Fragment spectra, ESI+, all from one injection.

{"spectrum_id": "F1", "prec_mz": 230.1290, "charge_state": "1+", "mz": [97.0763, 56.0501, 230.1293, 201.1025, 200.1187, 106.0654, 202.1341, 104.0497, 125.0712, 70.0655], "int": [100.0, 55.8, 55.2, 32.0, 25.3, 24.9, 21.9, 21.1, 20.5, 18.5], "assignment": ["C5H9N2+", "C3H6N+", "C13H16N3O+ (precursor)", "C12H13N2O+", "C12H14N3+", "C7H8N+", "C12H16N3+", "C7H6N+", "C6H9N2O+", "C4H8N+"]}
Annotation: Ion formula probably C13H16N3O+. Observed at 0.6 min.

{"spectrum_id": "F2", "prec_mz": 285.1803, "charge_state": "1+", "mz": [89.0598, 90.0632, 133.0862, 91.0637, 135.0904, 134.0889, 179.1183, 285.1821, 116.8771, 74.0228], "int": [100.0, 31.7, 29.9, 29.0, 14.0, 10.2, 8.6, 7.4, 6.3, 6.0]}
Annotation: By mass alone: 133.0862 C6H13O3+, 89.0598 C4H9O2+. Commonly read as 133.0862 (polyethylene glycol unit), 89.0598 (polyethylene glycol unit), though other structures fit. Observed at 1.3 min.

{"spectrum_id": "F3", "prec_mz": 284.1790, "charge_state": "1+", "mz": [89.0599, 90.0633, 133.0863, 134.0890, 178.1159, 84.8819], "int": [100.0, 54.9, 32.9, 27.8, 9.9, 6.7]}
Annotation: Not annotated. Observed at 1.6 min.

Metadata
Source: Homo sapiens
Mass spectrometer: Q Exactive
Study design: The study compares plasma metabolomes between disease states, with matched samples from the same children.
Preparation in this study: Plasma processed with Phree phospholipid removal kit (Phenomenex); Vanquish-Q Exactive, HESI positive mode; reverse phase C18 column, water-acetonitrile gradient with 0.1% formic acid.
Material: blood plasma
Clinical group: other illness (unspecified)
Method: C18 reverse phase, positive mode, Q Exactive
Extract: methanol-water 4:1
Study: Kawasaki Disease - Blood Plasma - Untargeted LC-MS
Keywords: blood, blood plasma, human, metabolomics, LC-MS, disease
